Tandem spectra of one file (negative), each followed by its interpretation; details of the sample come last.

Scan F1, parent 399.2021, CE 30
strong (>30%): 59.0140 [C2H3O2-]
medium (5-30%): 99.6843
Assignment: Tentative composition C20H31O8-. This scan alone may not settle the call. (p = 0.85) The spectrum may be mixed. Elutes at 333 s.

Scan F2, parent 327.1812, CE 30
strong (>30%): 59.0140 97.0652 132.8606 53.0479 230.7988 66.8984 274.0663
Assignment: Tentative composition C17H27O6-. The spectrum may be mixed. Elutes at 331 s.

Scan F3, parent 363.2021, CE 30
strong (>30%): 59.0140 [C2H3O2-] 99.0456 [C5H7O2-] 57.0347 [C3H5O-]
medium (5-30%): 158.0246
Assignment: Tentative composition C17H31O8-. (p = 0.90) The spectrum may be mixed. Elutes at 334 s.

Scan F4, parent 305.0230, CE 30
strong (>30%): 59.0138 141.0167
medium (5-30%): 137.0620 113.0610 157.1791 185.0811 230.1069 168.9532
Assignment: Probably not a sample metabolite as such: salt cluster ion, C8H12O8Na3-. (p = 0.97) The spectrum may be mixed. Elutes at 333 s.

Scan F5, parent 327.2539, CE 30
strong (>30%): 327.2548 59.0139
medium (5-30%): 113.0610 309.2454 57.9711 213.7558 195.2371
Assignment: Ion formula C19H35O4-; adduct and structure open. This scan alone may not settle the call. The spectrum may be mixed. Elutes at 334 s.

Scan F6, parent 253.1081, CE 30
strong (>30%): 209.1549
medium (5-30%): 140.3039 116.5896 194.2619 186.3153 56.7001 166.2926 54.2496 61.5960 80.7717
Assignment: Tentative composition C13H17O5-. Another ion of the same compound would help confirm this. Some main peaks are unassigned, so the spectrum may be mixed. The spectrum may be mixed. Elutes at 331 s.

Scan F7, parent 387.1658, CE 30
strong (>30%): 59.0138 [C2H3O2-] 141.0171 87.0088 [C3H3O3-]
medium (5-30%): 106.0785 [C8H10-•] 377.6642 72.0228 51.9226 76.9648
Assignment: Tentative composition C18H27O9-. This scan alone may not settle the call. (p = 0.90) The spectrum may be mixed. Elutes at 331 s.

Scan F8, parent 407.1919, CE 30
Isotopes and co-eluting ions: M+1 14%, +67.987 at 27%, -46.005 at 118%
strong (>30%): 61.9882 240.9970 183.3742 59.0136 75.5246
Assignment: Tentative composition C18H31O10-. This scan alone may not settle the call. Some main peaks are unassigned, so the spectrum may be mixed. Elutes at 334 s.

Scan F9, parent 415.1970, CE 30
strong (>30%): 59.0138 [C2H3O2-] 87.0087 [C3H3O3-]
medium (5-30%): 143.0719 [C7H11O3-] 150.1443 57.0343 [C3H5O-]
Assignment: Ion formula C20H31O9-; adduct and structure open. This scan alone may not settle the call. (p = 0.94) The spectrum may be mixed. Elutes at 335 s.

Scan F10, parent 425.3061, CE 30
strong (>30%): 368.2365 [C24H32O3-•]
medium (5-30%): 262.0514 127.9344 348.9088 77.9989 50.0667 275.0487 140.0618
Assignment: C28H41O3-; most likely C28H42O3 as [M-H]-. No structure assigned. This scan alone may not settle the call. (p = 0.75) The spectrum may be mixed. Elutes at 334 s.
Structure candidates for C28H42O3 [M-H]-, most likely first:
  8% CC(C)(C)c1cc(O)cc(C(C)(C)C)c1Oc1c(C(C)(C)C)cc(O)cc1C(C)(C)C
  6% CC(C)(C)c1cc(Oc2cc(C(C)(C)C)c(O)c(C(C)(C)C)c2)cc(C(C)(C)C)c1O
  3% CC(C)(C)c1cc(Oc2cc(C(C)(C)C)c(O)cc2C(C)(C)C)c(C(C)(C)C)cc1O
  3% 3,5-dibutyl-4-(2,6-dibutyl-4-hydroxyphenoxy)phenol, CCCCc1cc(O)cc(CCCC)c1Oc1c(CCCC)cc(O)cc1CCCC
  80% something else

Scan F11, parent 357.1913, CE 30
strong (>30%): 59.0140 [C2H3O2-] 87.0090 [C3H3O3-] 234.5942 76.7738
Assignment: Ion formula C18H29O7-; adduct and structure open. (p = 0.90) The spectrum may be mixed. Elutes at 332 s.

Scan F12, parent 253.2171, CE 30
strong (>30%): 253.2168 [C16H29O2- precursor] 209.1543 [C13H21O2- (C3H8 lost)]
medium (5-30%): 124.9230 87.5009 185.4424
Assignment: Ion formula C16H29O2-; adduct and structure open. This scan alone may not settle the call. (p = 0.98) The spectrum may be mixed. Elutes at 334 s.

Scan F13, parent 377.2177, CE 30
strong (>30%): 255.2328 [C16H31O2- (C2H2O6 lost)] 295.2659 59.0140 [C2H3O2-] 217.0101
medium (5-30%): 80.0073
Assignment: Tentative composition C18H33O8-. This scan alone may not settle the call. (p = 0.89) The spectrum may be mixed. Elutes at 334 s.

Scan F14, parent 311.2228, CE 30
strong (>30%): 311.2219 [C18H31O4- precursor] 267.1965 [C16H27O3- (C2H4O lost)] 87.0093 [C3H3O3-] 200.9344 164.0558
Assignment: Ion formula C18H31O4-; adduct and structure open. This scan alone may not settle the call. (p = 0.95) The spectrum may be mixed. Elutes at 331 s.

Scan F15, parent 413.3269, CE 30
strong (>30%): 75.0086 [C2H3O3-] 59.0139 [C2H3O2-] 337.3123
medium (5-30%): 202.0346 318.1430 317.8736 265.8938
Assignment: Tentative composition C24H45O5-. (p = 0.63) The spectrum may be mixed. Elutes at 331 s.

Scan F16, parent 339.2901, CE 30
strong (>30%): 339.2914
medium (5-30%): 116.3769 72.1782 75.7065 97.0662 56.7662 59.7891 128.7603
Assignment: Tentative composition C21H39O3-. This scan alone may not settle the call. The spectrum may be mixed. Elutes at 335 s.

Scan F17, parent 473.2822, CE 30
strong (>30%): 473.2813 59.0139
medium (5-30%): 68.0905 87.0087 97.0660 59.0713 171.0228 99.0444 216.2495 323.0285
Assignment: Formula: undetermined. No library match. The spectrum may be mixed. Elutes at 333 s.

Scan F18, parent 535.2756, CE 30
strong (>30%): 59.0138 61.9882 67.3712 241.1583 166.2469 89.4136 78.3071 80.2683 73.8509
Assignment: Tentative composition C25H43O12-. Another ion of the same compound would help confirm this. Some main peaks are unassigned, so the spectrum may be mixed. The spectrum may be mixed. Elutes at 335 s.

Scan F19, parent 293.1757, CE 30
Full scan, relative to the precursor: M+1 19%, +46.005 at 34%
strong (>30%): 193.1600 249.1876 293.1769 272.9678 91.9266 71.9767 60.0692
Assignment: Tentative composition C17H25O4-. Elutes at 331 s.

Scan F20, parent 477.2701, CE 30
strong (>30%): 59.0139 [C2H3O2-] 113.0612 [C6H9O2-] 97.0660 [C6H9O-] 61.9882
medium (5-30%): 57.0346 [C3H5O-] 77.0479 111.9397 331.7455
Assignment: Tentative composition C23H41O10-. Another ion of the same compound would help confirm this. (p = 0.65) The spectrum may be mixed. Elutes at 334 s.

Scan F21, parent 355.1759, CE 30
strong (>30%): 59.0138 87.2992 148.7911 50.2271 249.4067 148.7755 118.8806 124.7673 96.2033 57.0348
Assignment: Tentative composition C18H27O7-. Some main peaks are unassigned, so the spectrum may be mixed. The spectrum may be mixed. Elutes at 333 s.

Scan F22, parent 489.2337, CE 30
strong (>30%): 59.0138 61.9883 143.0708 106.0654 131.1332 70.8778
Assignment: Tentative composition C23H37O11-. This scan alone may not settle the call. Some main peaks are unassigned, so the spectrum may be mixed. The spectrum may be mixed. Elutes at 336 s.

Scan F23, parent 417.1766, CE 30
strong (>30%): 59.0138 [C2H3O2-]
medium (5-30%): 399.2735 357.1917 124.9626 166.7933 209.1965
Assignment: Ion formula C19H29O10-; adduct and structure open. This scan alone may not settle the call. (p = 0.96) The spectrum may be mixed. Elutes at 333 s.

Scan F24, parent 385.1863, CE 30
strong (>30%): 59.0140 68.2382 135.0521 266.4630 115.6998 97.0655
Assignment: Tentative composition C19H29O8-. The spectrum may be mixed. Elutes at 332 s.

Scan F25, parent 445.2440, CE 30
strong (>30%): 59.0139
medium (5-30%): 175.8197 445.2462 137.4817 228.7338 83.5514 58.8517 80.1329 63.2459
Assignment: Tentative composition C22H37O9-. This scan alone may not settle the call. Some main peaks are unassigned, so the spectrum may be mixed. The spectrum may be mixed. Elutes at 335 s.

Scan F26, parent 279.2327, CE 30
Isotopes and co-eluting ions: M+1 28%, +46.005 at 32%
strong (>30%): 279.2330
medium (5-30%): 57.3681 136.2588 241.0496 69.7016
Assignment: Tentative composition C18H31O2-. This scan alone may not settle the call. Elutes at 332 s.

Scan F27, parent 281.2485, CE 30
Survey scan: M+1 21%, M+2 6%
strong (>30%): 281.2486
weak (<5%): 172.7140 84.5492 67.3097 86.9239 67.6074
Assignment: Tentative composition C18H33O2-. Another ion of the same compound would help confirm this. Elutes at 333 s.

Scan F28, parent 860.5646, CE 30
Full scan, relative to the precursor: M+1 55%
strong (>30%): 293.2120 [C18H29O3-] 267.2325 [C17H31O2-]
medium (5-30%): 223.1336 [C13H19O3-] 279.1950 195.1389 [C12H19O2-] 698.4433 294.2167 492.3082 [C24H47NO7P-] 768.5157 168.0440 [C4H11NO4P-]
Assignment: A weak lead: PC 36:3;O2, C44H82NO10P, [M+HCOO]-. (p = 0.56). Elutes at 334 s.

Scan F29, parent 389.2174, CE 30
strong (>30%): 59.0138 [C2H3O2-]
medium (5-30%): 87.0090 [C3H3O3-] 306.3898 62.4106 114.4903 119.6938
Assignment: Ion formula C19H33O8-; adduct and structure open. (p = 0.96) The spectrum may be mixed. Elutes at 333 s.

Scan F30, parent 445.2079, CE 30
strong (>30%): 59.0140 [C2H3O2-]
medium (5-30%): 87.0092 [C3H3O3-] 287.2542 155.9342 211.9300 237.2191
Assignment: Tentative composition C21H33O10-. This scan alone may not settle the call. (p = 0.84) The spectrum may be mixed. Elutes at 331 s.

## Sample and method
Species: Caenorhabditis elegans
Mass spectrometer: Thermo Orbitrap ID-X Tribrid
Time: day 1 adult
Material: whole worms (day 1 adults)
Method: negative mode lipidomics, C18
Medium: NGM plates with OP50, 51 mM NaCl
Genotype: osm-8(dr170) mutant
Sample: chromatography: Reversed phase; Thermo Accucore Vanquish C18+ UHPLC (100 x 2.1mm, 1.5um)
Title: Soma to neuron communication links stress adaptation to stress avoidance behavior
